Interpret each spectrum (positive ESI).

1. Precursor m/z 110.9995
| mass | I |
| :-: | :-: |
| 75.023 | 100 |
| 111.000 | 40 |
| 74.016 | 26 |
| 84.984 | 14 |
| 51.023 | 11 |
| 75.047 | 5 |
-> Tentative composition C6H4Cl+. Estimated probability 0.69. tR 8.6 min.
Assigned peaks: 51.023 = C4H3+ | 84.984 = C4H2Cl+ | 111.000 = C6H4Cl+ (precursor)
Chance of each structure for C6H3Cl [M+H]+: C#CC#CC=CCl (in silico) (0.13) | 3-chlorohex-3-en-1,5-diyne, C#CC=C(Cl)C#C (0.03) | something else (0.84)

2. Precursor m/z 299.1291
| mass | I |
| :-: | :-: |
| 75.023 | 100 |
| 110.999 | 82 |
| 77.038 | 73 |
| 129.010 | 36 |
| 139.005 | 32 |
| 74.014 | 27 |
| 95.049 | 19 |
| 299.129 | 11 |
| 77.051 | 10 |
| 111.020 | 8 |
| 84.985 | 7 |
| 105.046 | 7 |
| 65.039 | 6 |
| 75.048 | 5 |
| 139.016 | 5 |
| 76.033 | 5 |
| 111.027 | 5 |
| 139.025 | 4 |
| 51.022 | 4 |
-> Ion formula C19H15N4+; adduct and structure open. This scan alone may not settle the call. tR 8.6 min.

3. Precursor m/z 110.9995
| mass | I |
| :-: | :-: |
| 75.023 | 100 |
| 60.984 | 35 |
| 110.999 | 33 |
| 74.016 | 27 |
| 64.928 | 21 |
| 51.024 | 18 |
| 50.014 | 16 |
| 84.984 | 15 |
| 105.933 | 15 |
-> Tentative composition C6H4Cl+. Estimated probability 0.69. tR 8.6 min.
Assigned peaks: 50.014 = C4H2+• | 51.024 = C4H3+ | 60.984 = C2H2Cl+ | 84.984 = C4H2Cl+ | 110.999 = C6H4Cl+ (precursor)
Chance of each structure for C6H3Cl [M+H]+: C#CC#CC=CCl (in silico) (0.13) | 3-chlorohex-3-en-1,5-diyne, C#CC=C(Cl)C#C (0.03) | something else (0.84)

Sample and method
Organism or sample type: Bacillus subtilis
Acquired on: 6545 Q-TOF LC/MS
Preparation in this study: Culture extracts analysed by LC-MS/MS on an Agilent 6545 Q-TOF.
Sample metadata: strain: NCIB 3610
Study: Bacillus subtilis 3610 TTC induction preliminary results v1
Keywords: Bacillus, Tetrazolium salt, Antagonism, Antimicrobial induction
Repository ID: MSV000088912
